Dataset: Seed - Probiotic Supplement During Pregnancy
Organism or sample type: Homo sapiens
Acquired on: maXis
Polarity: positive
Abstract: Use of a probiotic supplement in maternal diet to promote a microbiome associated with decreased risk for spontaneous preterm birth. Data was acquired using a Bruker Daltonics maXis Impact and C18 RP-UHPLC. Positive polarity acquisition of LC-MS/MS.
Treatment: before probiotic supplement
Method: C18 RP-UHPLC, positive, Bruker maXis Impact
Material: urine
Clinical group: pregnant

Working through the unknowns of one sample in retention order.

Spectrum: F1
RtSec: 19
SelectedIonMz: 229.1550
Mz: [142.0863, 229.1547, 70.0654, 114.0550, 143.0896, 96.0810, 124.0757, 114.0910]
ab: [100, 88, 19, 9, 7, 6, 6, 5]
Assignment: [M]+ of C11H21N2O3; best candidate, uncertain: Tmap, CC(C(=O)N1CCCC1C(=O)[O-])[N+](C)(C)C.
Peaks:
m/z 70.0654 C4H8N+
m/z 96.0810 C6H10N+
m/z 114.0550 C5H8NO2+
m/z 114.0910 C6H12NO+
m/z 124.0757 C7H10NO+
m/z 142.0863 C7H12NO2+ (C4H9NO lost)
m/z 229.1547 precursor
Candidates, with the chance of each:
Tmap, CC(C(=O)N1CCCC1C(=O)[O-])[N+](C)(C)C as [M]+ 68%
C[N+](C)(C)CCC(=O)N1CCCC1C(=O)O as [M]+ (in silico) 3%
not listed 29%

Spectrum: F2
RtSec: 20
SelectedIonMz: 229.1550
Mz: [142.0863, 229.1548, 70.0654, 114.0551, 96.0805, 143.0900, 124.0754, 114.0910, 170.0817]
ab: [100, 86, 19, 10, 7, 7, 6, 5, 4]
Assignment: [M]+ of C11H21N2O3; best candidate, uncertain: Tmap, CC(C(=O)N1CCCC1C(=O)[O-])[N+](C)(C)C.
Peaks:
m/z 70.0654 C4H8N+
m/z 96.0805 C6H10N+
m/z 114.0551 C5H8NO2+
m/z 114.0910 C6H12NO+
m/z 124.0754 C7H10NO+
m/z 142.0863 C7H12NO2+ (C4H9NO lost)
m/z 170.0817 C8H12NO3+ (C3H9N lost)
m/z 229.1548 precursor
Candidates, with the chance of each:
Tmap, CC(C(=O)N1CCCC1C(=O)[O-])[N+](C)(C)C as [M]+ 68%
C[N+](C)(C)CCC(=O)N1CCCC1C(=O)O as [M]+ (in silico) 3%
not listed 29%

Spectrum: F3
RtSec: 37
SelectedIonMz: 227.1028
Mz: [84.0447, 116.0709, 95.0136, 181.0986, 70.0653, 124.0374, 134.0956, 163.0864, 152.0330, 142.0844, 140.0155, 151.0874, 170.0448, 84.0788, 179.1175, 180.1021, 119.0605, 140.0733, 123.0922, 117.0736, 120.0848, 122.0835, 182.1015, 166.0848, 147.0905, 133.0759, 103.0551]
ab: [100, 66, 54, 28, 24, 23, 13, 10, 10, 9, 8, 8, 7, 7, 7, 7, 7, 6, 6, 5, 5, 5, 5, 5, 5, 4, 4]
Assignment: Tentatively PyroGlu-Pro, O=C1CCC(C(=O)N2CCCC2C(=O)O)N1 or a related isomer (C10H14N2O4, [M+H]+).
Peaks:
m/z 70.0653 C4H8N+
m/z 84.0447 C4H6NO+
m/z 95.0136 C5H3O2+
m/z 103.0551 C8H7+
m/z 116.0709 C5H10NO2+
m/z 119.0605 C7H7N2+
m/z 123.0922 C7H11N2+
m/z 133.0759 C8H9N2+ (C2H6O4 lost)
m/z 134.0956 C9H12N+ (CH3NO4 lost)
m/z 151.0874 C8H11N2O+ (C2H4O3 lost)
m/z 163.0864 C9H11N2O+ (CH2O2 + H2O lost)
m/z 170.0448 C7H8NO4+ (C3H7N lost)

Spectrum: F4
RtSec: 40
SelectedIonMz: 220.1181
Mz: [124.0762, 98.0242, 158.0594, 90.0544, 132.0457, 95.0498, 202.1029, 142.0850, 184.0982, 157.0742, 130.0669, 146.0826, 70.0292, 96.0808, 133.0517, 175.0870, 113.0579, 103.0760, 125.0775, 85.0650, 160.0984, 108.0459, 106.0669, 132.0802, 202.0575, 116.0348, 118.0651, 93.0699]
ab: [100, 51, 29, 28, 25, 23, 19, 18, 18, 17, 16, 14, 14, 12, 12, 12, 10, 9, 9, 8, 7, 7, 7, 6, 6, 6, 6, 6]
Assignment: Likely pantothenic acid, CC(C)(CO)C(O)C(=O)NCCC(=O)O (C9H17NO5, [M+H]+). Class: Organooxygen compounds. This scan alone may not settle the call.
Peaks:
m/z 70.0292 C3H4NO+
m/z 85.0650 C5H9O+
m/z 90.0544 C3H8NO2+
m/z 93.0699 C7H9+
m/z 95.0498 C6H7O+
m/z 96.0808 C6H10N+
m/z 98.0242 C4H4NO2+
m/z 103.0760 C5H11O2+ (piece *C(O)C(C)(C)CO)
m/z 116.0348 C4H6NO3+ (piece *C(=O)NCCC(=O)O)
m/z 118.0651 C8H8N+
m/z 124.0762 C7H10NO+ (C2H8O4 lost)
Candidates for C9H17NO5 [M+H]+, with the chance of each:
pantothenic acid, CC(C)(CO)C(O)C(=O)NCCC(=O)O 88%
not listed 12%

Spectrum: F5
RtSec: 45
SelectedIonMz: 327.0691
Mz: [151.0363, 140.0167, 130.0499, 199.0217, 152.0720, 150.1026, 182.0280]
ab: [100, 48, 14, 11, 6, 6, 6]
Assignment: C12H16NaO9+; most likely C12H16O9 as [M+Na]+. No structure assigned. This scan alone may not settle the call.
Peaks:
m/z 151.0363 C6H8NaO3+
m/z 199.0217 C6H8NaO6+

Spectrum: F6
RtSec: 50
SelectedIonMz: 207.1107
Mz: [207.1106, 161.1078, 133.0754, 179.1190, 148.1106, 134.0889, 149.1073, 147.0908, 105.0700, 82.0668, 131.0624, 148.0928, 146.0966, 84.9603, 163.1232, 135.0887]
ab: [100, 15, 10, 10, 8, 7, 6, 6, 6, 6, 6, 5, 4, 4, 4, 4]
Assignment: The ion is C9H16N2NaO2+. This ion alone may not settle the call.

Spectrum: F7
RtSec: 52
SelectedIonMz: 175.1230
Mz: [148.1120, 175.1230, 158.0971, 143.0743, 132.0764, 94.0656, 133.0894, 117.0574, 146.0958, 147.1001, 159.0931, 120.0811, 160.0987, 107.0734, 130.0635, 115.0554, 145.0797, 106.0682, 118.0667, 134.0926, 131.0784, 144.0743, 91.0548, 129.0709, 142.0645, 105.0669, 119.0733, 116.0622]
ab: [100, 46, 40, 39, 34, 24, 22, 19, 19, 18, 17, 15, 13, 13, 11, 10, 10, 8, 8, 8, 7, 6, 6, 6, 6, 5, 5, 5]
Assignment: C11H15N2+; most likely C11H14N2 as [M+H]+. No structure assigned.
Peaks:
m/z 91.0548 C7H7+ (C4H8N2 lost)
m/z 94.0656 C6H8N+ (C5H7N lost)
m/z 107.0734 C7H9N+•
m/z 117.0574 C8H7N+•
m/z 120.0811 C8H10N+ (C3H5N lost)
m/z 133.0894 C9H11N+•
m/z 146.0958 C10H12N+ (CH3N lost)
m/z 148.1120 C10H14N+ (HCN lost)
m/z 158.0971 C11H12N+ (NH3 lost)
m/z 175.1230 precursor

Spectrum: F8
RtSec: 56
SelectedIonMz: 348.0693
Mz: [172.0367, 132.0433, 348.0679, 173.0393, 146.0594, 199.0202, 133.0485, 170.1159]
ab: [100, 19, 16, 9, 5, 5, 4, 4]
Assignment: C14H15NNaO8+; most likely C14H15NO8 as [M+Na]+. No structure assigned. This ion alone may not settle the call.
Peaks:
m/z 146.0594 C9H8NO+
m/z 172.0367 C8H7NNaO2+
m/z 199.0202 C6H8NaO6+
m/z 348.0679 precursor

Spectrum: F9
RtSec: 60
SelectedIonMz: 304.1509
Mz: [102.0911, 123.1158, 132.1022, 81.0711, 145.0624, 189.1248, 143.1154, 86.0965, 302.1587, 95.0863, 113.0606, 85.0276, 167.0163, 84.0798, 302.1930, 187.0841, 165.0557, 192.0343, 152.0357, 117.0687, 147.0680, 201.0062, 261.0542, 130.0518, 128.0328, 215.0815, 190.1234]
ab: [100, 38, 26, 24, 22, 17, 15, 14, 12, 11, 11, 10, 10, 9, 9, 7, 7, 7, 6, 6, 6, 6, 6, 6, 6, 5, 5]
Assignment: C12H22N3O6+; most likely C12H21N3O6 as [M+H]+. No structure assigned. This scan alone may not settle the call.
Peaks:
m/z 84.0798 C5H10N+
m/z 85.0276 C4H5O2+
m/z 86.0965 C5H12N+
m/z 95.0863 C7H11+
m/z 102.0911 C5H12NO+
m/z 113.0606 C6H9O2+
m/z 123.1158 C9H15+
m/z 132.1022 C6H14NO2+
m/z 145.0624 C8H7N3+•
m/z 215.0815 C12H11N2O2+ (H11NO4 lost)
Candidates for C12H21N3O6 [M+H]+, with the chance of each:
Asp-Gly-Leu, CC(C)CC(NC(=O)CNC(=O)C(N)CC(=O)O)C(=O)O 16%
Asp-Gly-Ile, CCC(C)C(NC(=O)CNC(=O)C(N)CC(=O)O)C(=O)O 5%
not listed 79%

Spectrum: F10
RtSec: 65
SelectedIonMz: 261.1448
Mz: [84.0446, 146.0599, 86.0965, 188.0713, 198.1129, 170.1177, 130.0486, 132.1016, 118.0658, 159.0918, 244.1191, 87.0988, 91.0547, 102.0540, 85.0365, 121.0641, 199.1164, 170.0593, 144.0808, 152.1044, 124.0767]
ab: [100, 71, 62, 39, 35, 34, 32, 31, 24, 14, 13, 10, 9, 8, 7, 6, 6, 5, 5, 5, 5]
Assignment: Tentatively gamma-Glutamylleucine, CC(C)CC(NC(=O)CCC(N)C(=O)O)C(=O)O or a related isomer (C11H20N2O5, [M+H]+). Class: Carboxylic acids and derivatives.
Peaks:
m/z 84.0446 C4H6NO+
m/z 86.0965 C5H12N+
m/z 91.0547 C7H7+
m/z 102.0540 C4H8NO2+
m/z 118.0658 C8H8N+
m/z 121.0641 C8H9O+
m/z 132.1016 C6H14NO2+
m/z 144.0808 C10H10N+
m/z 146.0599 C9H8NO+
m/z 159.0918 C10H11N2+
m/z 170.1177 C9H16NO2+ (C2H5NO3 lost)
m/z 198.1129 C10H16NO3+ (CH5NO2 lost)
Candidates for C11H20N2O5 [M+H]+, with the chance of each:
gamma-Glutamylleucine, CC(C)CC(NC(=O)CCC(N)C(=O)O)C(=O)O 10%
gamma-Glu-Ile, CCC(C)C(NC(=O)CCC(N)C(=O)O)C(=O)O 6%
not listed 84%

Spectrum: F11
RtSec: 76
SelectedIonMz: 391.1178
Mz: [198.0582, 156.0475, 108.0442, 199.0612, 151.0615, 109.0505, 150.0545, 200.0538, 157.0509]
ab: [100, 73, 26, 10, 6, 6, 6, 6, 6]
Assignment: Tentatively CSc1cc(NC(C)=O)ccc1OC1OC(C(=O)O)C(O)C(O)C1O or a related isomer (C15H19NO8S, [M+NH4]+). This scan alone may not settle the call.
Peaks:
m/z 108.0442 C6H6NO+
m/z 150.0545 C8H8NO2+
m/z 156.0475 C7H10NOS+
m/z 198.0582 C9H12NO2S+
Candidates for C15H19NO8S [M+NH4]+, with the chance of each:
CSc1cc(NC(C)=O)ccc1OC1OC(C(=O)O)C(O)C(O)C1O 60%
CSc1cc(OC2OC(C(=O)O)C(O)C(O)C2O)ccc1NC(C)=O (in silico) 3%
not listed 37%

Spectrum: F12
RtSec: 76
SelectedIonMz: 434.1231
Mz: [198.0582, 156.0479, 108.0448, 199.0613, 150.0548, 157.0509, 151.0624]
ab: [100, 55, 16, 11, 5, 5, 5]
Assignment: Best ion formula, uncertain: C16H24N3O9S+.
Peaks:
m/z 108.0448 C6H6NO+
m/z 150.0548 C8H8NO2+
m/z 156.0479 C7H10NOS+
m/z 198.0582 C9H12NO2S+

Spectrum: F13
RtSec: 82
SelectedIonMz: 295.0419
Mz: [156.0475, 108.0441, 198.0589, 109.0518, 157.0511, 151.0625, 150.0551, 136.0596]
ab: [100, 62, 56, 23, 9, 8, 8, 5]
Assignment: [M+NH4]+ of C9H11NO5S2; best candidate, uncertain: 3-(methylthio)acetaminophen sulfate, CSc1cc(NC(C)=O)ccc1OS(=O)(=O)O.
Peaks:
m/z 108.0441 C6H6NO+
m/z 109.0518 C6H7NO+•
m/z 136.0596 C4H10NO4+
m/z 150.0551 C8H8NO2+
m/z 156.0475 C7H10NOS+
m/z 198.0589 C9H12NO2S+ (H3NO3S lost)
Candidates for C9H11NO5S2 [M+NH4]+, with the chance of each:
3-(methylthio)acetaminophen sulfate, CSc1cc(NC(C)=O)ccc1OS(=O)(=O)O 68%
not listed 32%

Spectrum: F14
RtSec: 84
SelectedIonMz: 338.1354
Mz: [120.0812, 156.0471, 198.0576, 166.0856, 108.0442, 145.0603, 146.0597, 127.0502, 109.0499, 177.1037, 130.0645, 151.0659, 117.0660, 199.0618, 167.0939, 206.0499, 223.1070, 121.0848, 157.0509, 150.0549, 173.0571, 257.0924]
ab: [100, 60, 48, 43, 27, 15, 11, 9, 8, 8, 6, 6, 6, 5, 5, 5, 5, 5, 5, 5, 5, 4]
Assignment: [M+H]+ of C15H19N3O6; probably Asp-Gly-Phe, NC(CC(=O)O)C(=O)NCC(=O)NC(Cc1ccccc1)C(=O)O or a near isomer.
Peaks:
m/z 108.0442 C6H6NO+
m/z 117.0660 C4H9N2O2+
m/z 120.0812 C8H10N+
m/z 127.0502 C5H7N2O2+
m/z 130.0645 C9H8N+
m/z 145.0603 C5H9N2O3+
m/z 146.0597 C9H8NO+
m/z 150.0549 C8H8NO2+
m/z 166.0856 C9H12NO2+
m/z 223.1070 C11H15N2O3+
m/z 257.0924 C14H13N2O3+ (CH7NO3 lost)
Candidates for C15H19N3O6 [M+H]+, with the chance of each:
Asp-Gly-Phe, NC(CC(=O)O)C(=O)NCC(=O)NC(Cc1ccccc1)C(=O)O 71%
not listed 29%

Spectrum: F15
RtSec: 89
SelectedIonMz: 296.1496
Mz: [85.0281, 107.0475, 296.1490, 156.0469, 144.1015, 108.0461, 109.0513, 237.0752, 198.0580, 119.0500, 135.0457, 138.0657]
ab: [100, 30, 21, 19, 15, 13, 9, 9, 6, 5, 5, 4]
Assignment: The ion is C15H22NO5+. This scan alone may not settle the call.
Peaks:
m/z 85.0281 C4H5O2+
m/z 119.0500 C8H7O+
m/z 144.1015 C7H14NO2+
m/z 237.0752 C12H13O5+ (C3H9N lost)
m/z 296.1490 precursor
Candidates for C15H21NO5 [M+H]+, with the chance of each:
4-hydroxyphenylacetoylcarnitine, C[N+](C)(C)CC(CC(=O)[O-])OC(=O)Cc1ccc(O)cc1 16%
not listed 84%

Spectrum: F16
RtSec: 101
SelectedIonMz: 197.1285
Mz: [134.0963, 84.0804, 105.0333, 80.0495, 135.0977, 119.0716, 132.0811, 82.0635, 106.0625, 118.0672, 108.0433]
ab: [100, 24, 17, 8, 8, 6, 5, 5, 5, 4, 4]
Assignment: [M+H]+ of C10H16N2O2; best candidate, uncertain: alpha-Amino-1H-pyrrole-1-hexanoic acid, NC(CCCCn1cccc1)C(=O)O.
Peaks:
m/z 80.0495 C5H6N+
m/z 84.0804 C5H10N+
m/z 105.0333 C7H5O+ (C3H12N2O lost)
m/z 132.0811 C9H10N+ (CH7NO2 lost)
m/z 134.0963 C9H12N+ (CH5NO2 lost)
Candidates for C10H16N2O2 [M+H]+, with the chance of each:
alpha-Amino-1H-pyrrole-1-hexanoic acid, NC(CCCCn1cccc1)C(=O)O 58%
2-amino-6-(1H-pyrrol-2-yl)hexanoic acid, NC(CCCCc1ccc[nH]1)C(=O)O 5%
not listed 37%

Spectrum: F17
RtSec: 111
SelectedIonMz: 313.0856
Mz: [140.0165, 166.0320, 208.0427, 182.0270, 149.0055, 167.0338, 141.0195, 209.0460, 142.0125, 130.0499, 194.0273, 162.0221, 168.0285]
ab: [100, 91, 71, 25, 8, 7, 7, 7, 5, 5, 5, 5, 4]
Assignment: Likely Acetaminophen mercapturate, CC(=O)Nc1ccc(O)c(SCC(NC(C)=O)C(=O)O)c1 (C13H16N2O5S, [M+H]+). Class: Carboxylic acids and derivatives.
Peaks:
m/z 130.0499 C5H8NO3+ (piece *CC(NC(C)=O)C(=O)O)
m/z 140.0165 C6H6NOS+
m/z 142.0125 C5H4NO4+
m/z 149.0055 C8H5OS+
m/z 162.0221 C5H8NO3S+ (piece *SCC(NC(C)=O)C(=O)O)
m/z 166.0320 C8H8NOS+
m/z 168.0285 C7H6NO4+
m/z 182.0270 C8H8NO2S+ (piece *Sc1cc(NC(C)=O)ccc1O)
m/z 194.0273 C9H8NO2S+
m/z 208.0427 C10H10NO2S+
Candidates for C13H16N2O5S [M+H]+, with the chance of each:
Acetaminophen mercapturate, CC(=O)Nc1ccc(O)c(SCC(NC(C)=O)C(=O)O)c1 79%
not listed 21%

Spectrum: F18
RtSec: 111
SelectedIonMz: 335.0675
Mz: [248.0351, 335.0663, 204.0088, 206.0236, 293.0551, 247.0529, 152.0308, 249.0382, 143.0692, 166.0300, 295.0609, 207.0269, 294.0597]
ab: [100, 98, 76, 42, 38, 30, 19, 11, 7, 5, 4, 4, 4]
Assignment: Likely Acetaminophen mercapturate, CC(=O)Nc1ccc(O)c(SCC(NC(C)=O)C(=O)O)c1 (C13H16N2O5S, [M+Na]+).
Peaks:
m/z 152.0308 C5H7NNaO3+
m/z 166.0300 C6H9NNaOS+
m/z 204.0088 C8H7NNaO2S+
m/z 206.0236 C8H9NNaO2S+
m/z 247.0529 C12H11N2O2S+ (CH5NaO3 lost)
m/z 248.0351 C10H11NNaO3S+ (C3H5NO2 lost)
m/z 335.0663 precursor
Candidates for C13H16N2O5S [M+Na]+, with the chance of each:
Acetaminophen mercapturate, CC(=O)Nc1ccc(O)c(SCC(NC(C)=O)C(=O)O)c1 71%
not listed 29%

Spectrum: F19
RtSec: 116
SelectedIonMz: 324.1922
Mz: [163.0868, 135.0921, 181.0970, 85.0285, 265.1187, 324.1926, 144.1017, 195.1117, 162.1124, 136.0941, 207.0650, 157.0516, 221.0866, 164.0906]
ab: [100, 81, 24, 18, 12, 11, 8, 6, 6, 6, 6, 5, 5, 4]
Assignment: Best ion formula, uncertain: C16H26N3O4+.
Peaks:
m/z 85.0285 C4H5O2+
m/z 135.0921 C8H11N2+
m/z 144.1017 C7H14NO2+
m/z 162.1124 C7H16NO3+
m/z 163.0868 C9H11N2O+
m/z 181.0970 C9H13N2O2+
m/z 195.1117 C10H15N2O2+
m/z 207.0650 C11H11O4+
m/z 265.1187 C13H17N2O4+ (C3H9N lost)
m/z 324.1926 precursor
